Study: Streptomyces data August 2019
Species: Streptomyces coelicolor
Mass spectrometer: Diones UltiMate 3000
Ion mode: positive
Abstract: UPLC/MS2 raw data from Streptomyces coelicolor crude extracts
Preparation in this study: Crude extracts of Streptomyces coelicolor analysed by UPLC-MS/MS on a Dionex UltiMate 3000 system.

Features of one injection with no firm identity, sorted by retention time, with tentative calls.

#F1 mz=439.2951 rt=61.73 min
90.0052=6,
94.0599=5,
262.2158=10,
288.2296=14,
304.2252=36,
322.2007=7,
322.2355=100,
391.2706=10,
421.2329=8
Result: Ion formula probably C27H39N2O3+.
Assigned peaks: 322.2355 = C19H32NO3+; 304.2252 = C19H30NO2+; 288.2296 = C19H30NO+; 262.2158 = C17H28NO+

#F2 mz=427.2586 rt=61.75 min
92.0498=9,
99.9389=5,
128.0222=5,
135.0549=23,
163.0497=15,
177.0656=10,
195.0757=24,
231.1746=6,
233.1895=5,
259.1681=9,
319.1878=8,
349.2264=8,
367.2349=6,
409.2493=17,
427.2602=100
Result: Likely formula C25H34N2O4 ([M+H]+, ion C25H35N2O4+).
Assigned peaks: 427.2602 = C25H35N2O4+ precursor; 409.2493 = C25H33N2O3+; 367.2349 = C23H31N2O2+; 349.2264 = C23H29N2O+; 319.1878 = C19H27O4+; 259.1681 = C17H23O2+; 233.1895 = C16H25O+; 231.1746 = C16H23O+; 195.0757 = C9H11N2O3+; 177.0656 = C9H9N2O2+; 163.0497 = C8H7N2O2+; 135.0549 = C7H7N2O+; 128.0222 = C4H4N2O3+•; 92.0498 = C6H6N+

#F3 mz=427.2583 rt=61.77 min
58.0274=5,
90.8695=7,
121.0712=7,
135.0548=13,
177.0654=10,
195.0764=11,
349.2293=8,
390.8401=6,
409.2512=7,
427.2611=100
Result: The ion is C25H35N2O4+. A better scan would help confirm this.

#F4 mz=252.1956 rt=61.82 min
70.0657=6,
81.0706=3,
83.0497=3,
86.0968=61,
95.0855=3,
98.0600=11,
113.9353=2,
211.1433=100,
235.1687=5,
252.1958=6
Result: The ion is C15H26NO2+. Much of the strong signal is not assigned to this ion.

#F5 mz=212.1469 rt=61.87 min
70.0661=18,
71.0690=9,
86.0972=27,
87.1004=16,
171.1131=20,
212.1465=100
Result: Ion formula probably C12H22NS+.

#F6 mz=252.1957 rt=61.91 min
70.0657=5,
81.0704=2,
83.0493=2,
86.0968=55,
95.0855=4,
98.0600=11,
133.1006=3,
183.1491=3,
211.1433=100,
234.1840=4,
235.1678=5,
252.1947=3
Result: The ion is C15H26NO2+. Much of the strong signal is not assigned to this ion.

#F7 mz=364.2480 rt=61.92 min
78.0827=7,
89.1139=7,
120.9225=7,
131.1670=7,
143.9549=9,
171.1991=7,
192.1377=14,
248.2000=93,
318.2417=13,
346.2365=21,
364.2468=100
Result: Likely formula C21H33NO4 ([M+H]+, ion C21H34NO4+).
Assigned peaks: 364.2468 = C21H34NO4+ precursor; 346.2365 = C21H32NO3+; 318.2417 = C20H32NO2+; 248.2000 = C16H26NO+; 192.1377 = C12H18NO+

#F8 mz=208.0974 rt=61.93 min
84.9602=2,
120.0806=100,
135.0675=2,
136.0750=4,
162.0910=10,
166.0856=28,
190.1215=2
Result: Tentatively N-acetylphenylalanine, CC(=O)NC(Cc1ccccc1)C(=O)O (C11H13NO3, [M+H]+). Likely class: Carboxylic acids and derivatives.
Structure candidates for C11H13NO3 [M+H]+, most likely first: N-acetylphenylalanine, CC(=O)NC(Cc1ccccc1)C(=O)O, p=61%; none of these, p=39%
Assigned peaks: 166.0856 = C9H12NO2+; 162.0910 = C10H12NO+; 120.0806 = C8H10N+
